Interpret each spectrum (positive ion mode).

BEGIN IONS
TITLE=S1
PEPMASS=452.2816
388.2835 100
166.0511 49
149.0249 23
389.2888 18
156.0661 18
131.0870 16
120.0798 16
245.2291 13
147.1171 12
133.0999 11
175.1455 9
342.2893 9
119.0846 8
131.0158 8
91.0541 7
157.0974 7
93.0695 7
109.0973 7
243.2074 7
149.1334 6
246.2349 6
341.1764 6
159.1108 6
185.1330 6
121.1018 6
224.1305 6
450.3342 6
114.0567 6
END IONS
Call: Tentative composition C25H42NO4S+. Retention time: 405 s.
Annotated peaks: m/z 91.0541 C7H7+ | m/z 93.0695 C7H9+ | m/z 119.0846 C9H11+ | m/z 120.0798 C8H10N+ | m/z 121.1018 C9H13+ | m/z 131.0158 C5H7O2S+ | m/z 133.0999 C10H13+ | m/z 147.1171 C11H15+ | m/z 149.0249 C5H9O3S+ | m/z 149.1334 C11H17+ | m/z 156.0661 C7H10NO3+ | m/z 185.1330 C14H17+ | m/z 224.1305 C9H22NO3S+ | m/z 243.2074 C18H27+ | m/z 245.2291 C15H33S+ | m/z 341.1764 C18H29O4S+

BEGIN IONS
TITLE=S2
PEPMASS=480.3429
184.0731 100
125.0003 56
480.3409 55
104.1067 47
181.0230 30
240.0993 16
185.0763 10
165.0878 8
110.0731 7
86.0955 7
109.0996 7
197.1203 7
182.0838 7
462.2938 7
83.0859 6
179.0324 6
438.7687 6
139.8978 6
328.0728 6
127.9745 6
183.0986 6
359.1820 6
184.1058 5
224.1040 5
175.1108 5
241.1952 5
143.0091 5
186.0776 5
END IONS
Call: Likely formula C24H50NO6P ([M+H]+, ion C24H51NO6P+). Class: Glycerophospholipids. Retention time: 407 s.
Annotated peaks: m/z 83.0859 C6H11+ | m/z 86.0955 C5H12N+ | m/z 104.1067 C5H14NO+ | m/z 109.0996 C8H13+ | m/z 125.0003 C2H6O4P+ | m/z 143.0091 C2H8O5P+ | m/z 175.1108 C12H15O+ | m/z 241.1952 C18H25+ | m/z 480.3409 C24H51NO6P+ precursor
Chance of each structure for C24H50NO6P [M+H]+: CCCCC=CCCCCCCCCCCOCC(CO)OP(=O)([O-])OCC[N+](C)(C)C 19% | CCCCCCCCCCCCCCC=COCC(CO)OP(=O)([O-])OCC[N+](C)(C)C 5% | other 76%

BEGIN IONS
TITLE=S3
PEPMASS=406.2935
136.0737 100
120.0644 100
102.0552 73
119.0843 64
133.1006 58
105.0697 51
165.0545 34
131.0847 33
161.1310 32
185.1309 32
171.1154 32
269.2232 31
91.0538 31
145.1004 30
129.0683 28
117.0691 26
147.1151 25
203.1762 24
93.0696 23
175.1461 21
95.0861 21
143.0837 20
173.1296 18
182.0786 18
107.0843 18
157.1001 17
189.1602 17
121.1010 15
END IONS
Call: A weak lead: FA 20:4 amide of threonine, C24H39NO4, [M+H]+. Retention time: 424 s.
Annotated peaks: m/z 91.0538 C7H7+ | m/z 93.0696 C7H9+ | m/z 95.0861 C7H11+ | m/z 102.0552 C4H8NO2+ | m/z 105.0697 C8H9+ | m/z 107.0843 C8H11+ | m/z 117.0691 C9H9+ | m/z 119.0843 C9H11+ | m/z 120.0644 C4H10NO3+ | m/z 121.1010 C9H13+ | m/z 129.0683 C10H9+ | m/z 131.0847 C10H11+ | m/z 133.1006 C10H13+ | m/z 136.0737 C8H10NO+ | m/z 143.0837 C11H11+ | m/z 145.1004 C11H13+ | m/z 147.1151 C11H15+ | m/z 157.1001 C12H13+ | m/z 161.1310 C12H17+ | m/z 165.0545 C9H9O3+ | m/z 171.1154 C13H15+ | m/z 175.1461 C13H19+ | m/z 182.0786 C9H12NO3+ | m/z 185.1309 C14H17+ | m/z 269.2232 C20H29+

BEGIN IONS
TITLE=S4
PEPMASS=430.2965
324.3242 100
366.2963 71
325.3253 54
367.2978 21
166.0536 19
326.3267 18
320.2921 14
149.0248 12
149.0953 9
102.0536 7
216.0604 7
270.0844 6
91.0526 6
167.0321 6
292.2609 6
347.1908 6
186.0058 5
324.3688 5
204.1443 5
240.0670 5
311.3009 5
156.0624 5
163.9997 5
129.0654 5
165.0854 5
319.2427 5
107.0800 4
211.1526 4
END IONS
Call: Likely formula C23H43NO4S ([M+H]+, ion C23H44NO4S+). This scan alone may not settle the call. Retention time: 429 s.
Annotated peaks: m/z 91.0526 C7H7+ | m/z 102.0536 C4H8NO2+ | m/z 149.0953 C10H13O+ | m/z 163.9997 C4H6NO4S+ | m/z 166.0536 C5H12NO3S+ | m/z 167.0321 C8H7O4+ | m/z 211.1526 C13H23S+ | m/z 292.2609 C19H34NO+ | m/z 319.2427 C21H35S+ | m/z 320.2921 C21H38NO+ | m/z 324.3242 C21H42NO+ | m/z 366.2963 C22H40NO3+ (loss of CH4OS)

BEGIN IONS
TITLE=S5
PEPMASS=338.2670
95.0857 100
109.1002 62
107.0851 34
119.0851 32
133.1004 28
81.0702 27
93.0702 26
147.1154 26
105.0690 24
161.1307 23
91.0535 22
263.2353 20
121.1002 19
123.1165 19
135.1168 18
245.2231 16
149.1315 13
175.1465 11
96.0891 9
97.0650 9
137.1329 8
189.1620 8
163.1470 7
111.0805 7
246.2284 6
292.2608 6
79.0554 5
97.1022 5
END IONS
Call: The ion is C20H36NO3+. This scan alone may not settle the call. Retention time: 429 s.
Annotated peaks: m/z 79.0554 C6H7+ | m/z 81.0702 C6H9+ | m/z 91.0535 C7H7+ | m/z 93.0702 C7H9+ | m/z 95.0857 C7H11+ | m/z 97.0650 C6H9O+ | m/z 97.1022 C7H13+ | m/z 105.0690 C8H9+ | m/z 107.0851 C8H11+ | m/z 109.1002 C8H13+ | m/z 111.0805 C7H11O+ | m/z 119.0851 C9H11+ | m/z 121.1002 C9H13+ | m/z 123.1165 C9H15+ | m/z 133.1004 C10H13+ | m/z 135.1168 C10H15+ | m/z 137.1329 C10H17+ | m/z 147.1154 C11H15+ | m/z 149.1315 C11H17+ | m/z 161.1307 C12H17+ | m/z 163.1470 C12H19+ | m/z 175.1465 C13H19+ | m/z 189.1620 C14H21+ | m/z 245.2231 C18H29+ (loss of C2H7NO3) | m/z 263.2353 C18H31O+ (loss of C2H5NO2) | m/z 292.2608 C19H34NO+ (loss of CH2O2)

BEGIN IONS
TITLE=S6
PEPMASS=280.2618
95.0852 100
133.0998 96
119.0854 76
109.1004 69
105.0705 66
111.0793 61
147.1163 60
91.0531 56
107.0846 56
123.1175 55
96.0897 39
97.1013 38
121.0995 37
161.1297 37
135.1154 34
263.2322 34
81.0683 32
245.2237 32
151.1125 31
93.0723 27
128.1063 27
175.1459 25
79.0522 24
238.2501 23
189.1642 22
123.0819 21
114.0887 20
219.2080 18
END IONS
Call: A weak lead: FA 18:2 amide, C18H33NO, [M+H]+. Retention time: 444 s.
Annotated peaks: m/z 79.0522 C6H7+ | m/z 81.0683 C6H9+ | m/z 91.0531 C7H7+ | m/z 95.0852 C7H11+ | m/z 97.1013 C7H13+ | m/z 105.0705 C8H9+ | m/z 107.0846 C8H11+ | m/z 109.1004 C8H13+ | m/z 111.0793 C7H11O+ | m/z 119.0854 C9H11+ | m/z 121.0995 C9H13+ | m/z 123.0819 C8H11O+ | m/z 123.1175 C9H15+ | m/z 128.1063 C7H14NO+ | m/z 133.0998 C10H13+ | m/z 135.1154 C10H15+ | m/z 147.1163 C11H15+ | m/z 151.1125 C10H15O+ | m/z 219.2080 C16H27+ (loss of C2H7NO) | m/z 238.2501 C16H32N+ (loss of C2H2O) | m/z 245.2237 C18H29+ (loss of H2O + NH3)

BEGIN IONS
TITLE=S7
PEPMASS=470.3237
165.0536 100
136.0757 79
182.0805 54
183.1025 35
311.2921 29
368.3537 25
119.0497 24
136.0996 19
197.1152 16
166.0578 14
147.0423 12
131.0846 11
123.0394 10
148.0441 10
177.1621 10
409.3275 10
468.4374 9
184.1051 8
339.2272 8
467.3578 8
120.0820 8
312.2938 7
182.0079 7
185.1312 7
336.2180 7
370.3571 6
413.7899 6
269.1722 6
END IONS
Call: Likely formula C29H43NO4 ([M+H]+, ion C29H44NO4+). Class: Carboxylic acids and derivatives. Retention time: 449 s.
Annotated peaks: m/z 119.0497 C8H7O+ | m/z 120.0820 C8H10N+ | m/z 131.0846 C10H11+ | m/z 136.0757 C8H10NO+ | m/z 147.0423 C9H7O2+ | m/z 165.0536 C9H9O3+ | m/z 177.1621 C13H21+ | m/z 182.0805 C9H12NO3+ | m/z 183.1025 C10H15O3+ | m/z 185.1312 C14H17+ | m/z 197.1152 C11H17O3+ | m/z 269.1722 C15H25O4+ | m/z 311.2921 C20H39O2+ | m/z 336.2180 C19H30NO4+ | m/z 339.2272 C23H31O2+

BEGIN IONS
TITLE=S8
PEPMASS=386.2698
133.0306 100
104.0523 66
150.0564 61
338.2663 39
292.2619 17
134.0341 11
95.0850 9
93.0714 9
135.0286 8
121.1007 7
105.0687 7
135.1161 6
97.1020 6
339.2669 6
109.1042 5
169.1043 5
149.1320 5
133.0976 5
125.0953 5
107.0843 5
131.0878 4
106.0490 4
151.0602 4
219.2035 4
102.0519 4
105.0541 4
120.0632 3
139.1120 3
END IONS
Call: Likely the lipid FA 16:1 amide of methionine (C21H39NO3S, [M+H]+). Retention time: 450 s.
Annotated peaks: m/z 93.0714 C7H9+ | m/z 95.0850 C7H11+ | m/z 97.1020 C7H13+ | m/z 104.0523 C4H10NS+ | m/z 105.0687 C8H9+ | m/z 106.0490 C3H8NO3+ | m/z 107.0843 C8H11+ | m/z 121.1007 C9H13+ | m/z 125.0953 C8H13O+ | m/z 131.0878 C7H15S+ | m/z 133.0306 C5H9O2S+ | m/z 135.1161 C10H15+ | m/z 149.1320 C11H17+ | m/z 150.0564 C5H12NO2S+ | m/z 169.1043 C10H17S+ | m/z 292.2619 C19H34NO+ (loss of C2H6O2S) | m/z 338.2663 C20H36NO3+ (loss of CH4S)

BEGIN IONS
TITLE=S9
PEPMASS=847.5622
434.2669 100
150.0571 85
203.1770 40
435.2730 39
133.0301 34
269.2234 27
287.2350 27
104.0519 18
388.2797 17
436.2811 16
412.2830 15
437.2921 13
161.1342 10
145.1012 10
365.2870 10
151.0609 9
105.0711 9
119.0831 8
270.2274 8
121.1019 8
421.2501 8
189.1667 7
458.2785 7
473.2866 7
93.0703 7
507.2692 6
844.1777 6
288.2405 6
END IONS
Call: Fragments with one fitting formula: 121.1019 C9H13+, 93.0703 C7H9+. Formula: undetermined. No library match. Retention time: 461 s.

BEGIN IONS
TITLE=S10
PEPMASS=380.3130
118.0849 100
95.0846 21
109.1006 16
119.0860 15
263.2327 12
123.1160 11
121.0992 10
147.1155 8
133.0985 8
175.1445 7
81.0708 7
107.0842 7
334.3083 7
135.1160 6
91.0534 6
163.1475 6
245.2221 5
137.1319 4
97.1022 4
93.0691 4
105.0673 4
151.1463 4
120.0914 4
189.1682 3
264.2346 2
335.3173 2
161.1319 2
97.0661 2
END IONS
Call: A weak lead: FA 18:2 amide of norvaline, C23H41NO3, [M+H]+. Retention time: 463 s.
Annotated peaks: m/z 81.0708 C6H9+ | m/z 91.0534 C7H7+ | m/z 93.0691 C7H9+ | m/z 95.0846 C7H11+ | m/z 97.1022 C7H13+ | m/z 107.0842 C8H11+ | m/z 109.1006 C8H13+ | m/z 118.0849 C5H12NO2+ | m/z 121.0992 C9H13+ | m/z 123.1160 C9H15+ | m/z 135.1160 C10H15+ | m/z 137.1319 C10H17+ | m/z 147.1155 C11H15+ | m/z 151.1463 C11H19+ | m/z 163.1475 C12H19+ | m/z 334.3083 C22H40NO+ (loss of CH2O2)

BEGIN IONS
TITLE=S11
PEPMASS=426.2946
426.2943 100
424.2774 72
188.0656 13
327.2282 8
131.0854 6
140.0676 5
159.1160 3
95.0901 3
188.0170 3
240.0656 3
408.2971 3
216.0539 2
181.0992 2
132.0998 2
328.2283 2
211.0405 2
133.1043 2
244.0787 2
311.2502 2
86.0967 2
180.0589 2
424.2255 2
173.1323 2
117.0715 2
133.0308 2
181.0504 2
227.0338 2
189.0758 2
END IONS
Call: The ion is C25H41NNaO3+. Another ion of the same compound would help confirm this. Retention time: 465 s.

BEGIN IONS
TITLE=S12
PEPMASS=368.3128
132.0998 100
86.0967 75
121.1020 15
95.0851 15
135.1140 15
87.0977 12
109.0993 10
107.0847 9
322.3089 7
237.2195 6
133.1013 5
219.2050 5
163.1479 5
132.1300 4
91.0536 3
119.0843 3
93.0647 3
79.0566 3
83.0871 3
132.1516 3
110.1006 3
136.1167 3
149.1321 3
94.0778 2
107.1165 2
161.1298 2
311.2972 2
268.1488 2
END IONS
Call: Likely the lipid FA 16:1 amide of leucine (C22H41NO3, [M+H]+). Retention time: 465 s.
Annotated peaks: m/z 86.0967 C5H12N+ | m/z 95.0851 C7H11+ | m/z 107.0847 C8H11+ | m/z 109.0993 C8H13+ | m/z 121.1020 C9H13+ | m/z 132.0998 C6H14NO2+ | m/z 163.1479 C12H19+ | m/z 237.2195 C16H29O+ | m/z 322.3089 C21H40NO+ (loss of CH2O2)

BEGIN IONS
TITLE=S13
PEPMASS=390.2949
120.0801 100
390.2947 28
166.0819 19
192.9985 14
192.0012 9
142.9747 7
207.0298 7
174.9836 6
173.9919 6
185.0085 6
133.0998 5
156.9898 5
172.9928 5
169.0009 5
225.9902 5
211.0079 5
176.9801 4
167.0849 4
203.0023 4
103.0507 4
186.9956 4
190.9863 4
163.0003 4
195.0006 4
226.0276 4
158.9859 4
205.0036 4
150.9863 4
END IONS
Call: Tentatively Phe-C15:0, CCCCCCCCCCCCCCC(=O)NC(Cc1ccccc1)C(=O)O or a related isomer (C24H39NO3, [M+H]+). This scan alone may not settle the call. Retention time: 468 s.
Annotated peaks: m/z 120.0801 C8H10N+ | m/z 133.0998 C10H13+ | m/z 390.2947 C24H40NO3+ precursor
Chance of each structure for C24H39NO3 [M+H]+: Phe-C15:0, CCCCCCCCCCCCCCC(=O)NC(Cc1ccccc1)C(=O)O 23% | methyl 3-phenyl-2-(tetradecanoylamino)propanoate, CCCCCCCCCCCCCC(=O)NC(Cc1ccccc1)C(=O)OC 4% | other 73%

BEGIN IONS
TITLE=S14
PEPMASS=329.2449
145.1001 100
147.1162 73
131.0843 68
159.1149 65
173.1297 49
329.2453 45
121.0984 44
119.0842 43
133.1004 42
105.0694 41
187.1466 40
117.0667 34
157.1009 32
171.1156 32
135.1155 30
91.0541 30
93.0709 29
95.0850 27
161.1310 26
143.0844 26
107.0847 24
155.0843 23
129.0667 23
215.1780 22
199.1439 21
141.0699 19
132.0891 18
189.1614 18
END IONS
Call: The ion is C22H33O2+. This scan alone may not settle the call. Retention time: 469 s.
Annotated peaks: m/z 91.0541 C7H7+ | m/z 93.0709 C7H9+ | m/z 95.0850 C7H11+ | m/z 105.0694 C8H9+ | m/z 107.0847 C8H11+ | m/z 119.0842 C9H11+ | m/z 131.0843 C10H11+ | m/z 133.1004 C10H13+ | m/z 135.1155 C10H15+ | m/z 141.0699 C11H9+ | m/z 143.0844 C11H11+ | m/z 145.1001 C11H13+ | m/z 147.1162 C11H15+ | m/z 155.0843 C12H11+ | m/z 157.1009 C12H13+ | m/z 159.1149 C12H15+ | m/z 161.1310 C12H17+ | m/z 171.1156 C13H15+ | m/z 187.1466 C14H19+ | m/z 189.1614 C14H21+ | m/z 215.1780 C16H23+ | m/z 329.2453 C22H33O2+ precursor

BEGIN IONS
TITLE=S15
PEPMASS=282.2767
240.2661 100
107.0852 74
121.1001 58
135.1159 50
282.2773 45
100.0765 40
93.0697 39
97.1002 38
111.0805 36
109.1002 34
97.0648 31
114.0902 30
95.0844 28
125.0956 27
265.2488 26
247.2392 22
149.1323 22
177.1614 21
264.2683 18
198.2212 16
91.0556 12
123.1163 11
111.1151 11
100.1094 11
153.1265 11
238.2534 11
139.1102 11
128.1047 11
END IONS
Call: Likely formula C18H35NO ([M+H]+, ion C18H36NO+). Class: Fatty Acyls. Retention time: 472 s.
Annotated peaks: m/z 91.0556 C7H7+ | m/z 93.0697 C7H9+ | m/z 95.0844 C7H11+ | m/z 97.0648 C6H9O+ | m/z 97.1002 C7H13+ | m/z 100.0765 C5H10NO+ | m/z 107.0852 C8H11+ | m/z 109.1002 C8H13+ | m/z 111.0805 C7H11O+ | m/z 111.1151 C8H15+ | m/z 114.0902 C6H12NO+ | m/z 121.1001 C9H13+ | m/z 123.1163 C9H15+ | m/z 125.0956 C8H13O+ | m/z 128.1047 C7H14NO+ | m/z 135.1159 C10H15+ | m/z 139.1102 C9H15O+ | m/z 149.1323 C11H17+ | m/z 153.1265 C10H17O+ | m/z 198.2212 C13H28N+ (loss of C5H8O) | m/z 238.2534 C16H32N+ (loss of C2H4O) | m/z 240.2661 C16H34N+ (loss of C2H2O) | m/z 247.2392 C18H31+ (loss of H2O + NH3) | m/z 264.2683 C18H34N+ (loss of H2O) | m/z 265.2488 C18H33O+ (loss of NH3) | m/z 282.2773 C18H36NO+ precursor

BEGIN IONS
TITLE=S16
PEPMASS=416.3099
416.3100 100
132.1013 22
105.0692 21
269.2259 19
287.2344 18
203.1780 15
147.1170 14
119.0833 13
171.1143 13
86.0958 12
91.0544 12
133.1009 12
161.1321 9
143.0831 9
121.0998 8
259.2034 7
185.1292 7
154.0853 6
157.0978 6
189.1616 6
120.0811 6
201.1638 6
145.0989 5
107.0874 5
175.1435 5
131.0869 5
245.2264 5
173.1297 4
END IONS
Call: A weak lead: FA 18:2 amide of leucine, C24H43NO3, [M+Na]+. Another ion of the same compound would help confirm this. Retention time: 477 s.
Annotated peaks: m/z 86.0958 C5H12N+ | m/z 91.0544 C7H7+ | m/z 105.0692 C8H9+ | m/z 120.0811 C8H10N+ | m/z 131.0869 C10H11+ | m/z 132.1013 C6H14NO2+ | m/z 133.1009 C10H13+ | m/z 147.1170 C11H15+ | m/z 161.1321 C12H17+ | m/z 201.1638 C15H21+ | m/z 245.2264 C18H29+ | m/z 416.3100 C24H43NNaO3+ precursor

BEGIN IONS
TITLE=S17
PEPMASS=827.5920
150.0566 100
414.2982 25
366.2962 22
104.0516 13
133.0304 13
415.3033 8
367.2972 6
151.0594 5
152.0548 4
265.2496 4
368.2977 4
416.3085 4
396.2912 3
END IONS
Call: A weak lead: FA 18:1 amide of methionine, C23H43NO3S, [2M+H]+. Another ion of the same compound would help confirm this. Retention time: 483 s.
Annotated peaks: m/z 104.0516 C4H10NS+ | m/z 133.0304 C5H9O2S+ | m/z 150.0566 C5H12NO2S+ | m/z 265.2496 C18H33O+ | m/z 366.2962 C22H40NO3+

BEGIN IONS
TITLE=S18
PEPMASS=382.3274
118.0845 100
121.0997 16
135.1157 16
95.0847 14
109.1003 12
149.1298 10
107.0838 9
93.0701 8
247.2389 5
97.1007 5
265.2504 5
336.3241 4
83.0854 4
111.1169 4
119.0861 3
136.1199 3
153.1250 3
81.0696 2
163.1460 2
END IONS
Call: A weak lead: FA 18:1 amide of norvaline, C23H43NO3, [M+H]+. Retention time: 488 s.
Annotated peaks: m/z 93.0701 C7H9+ | m/z 95.0847 C7H11+ | m/z 97.1007 C7H13+ | m/z 107.0838 C8H11+ | m/z 109.1003 C8H13+ | m/z 118.0845 C5H12NO2+ | m/z 121.0997 C9H13+ | m/z 135.1157 C10H15+ | m/z 247.2389 C18H31+ | m/z 265.2504 C18H33O+ | m/z 336.3241 C22H42NO+ (loss of CH2O2)

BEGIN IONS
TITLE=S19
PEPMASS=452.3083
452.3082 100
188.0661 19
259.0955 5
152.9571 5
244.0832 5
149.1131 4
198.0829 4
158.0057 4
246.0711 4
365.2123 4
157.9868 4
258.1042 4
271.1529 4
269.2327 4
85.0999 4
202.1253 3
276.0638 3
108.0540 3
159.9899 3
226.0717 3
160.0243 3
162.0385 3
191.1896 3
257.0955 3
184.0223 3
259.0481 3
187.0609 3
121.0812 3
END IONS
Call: Tentative composition C27H43NNaO3+. Another ion of the same compound would help confirm this. Retention time: 498 s.

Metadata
Source: Mus musculus
MS platform: impact
Material: caecum tissue
Method: C18 RP-UHPLC, Bruker Maxis Impact, positive ESI
Health: healthy
Extract: methanol-water (1:1)
Study: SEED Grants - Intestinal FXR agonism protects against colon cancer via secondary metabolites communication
Tags: SEED Grants, Mouse, GNPS, Metabolomics
Repository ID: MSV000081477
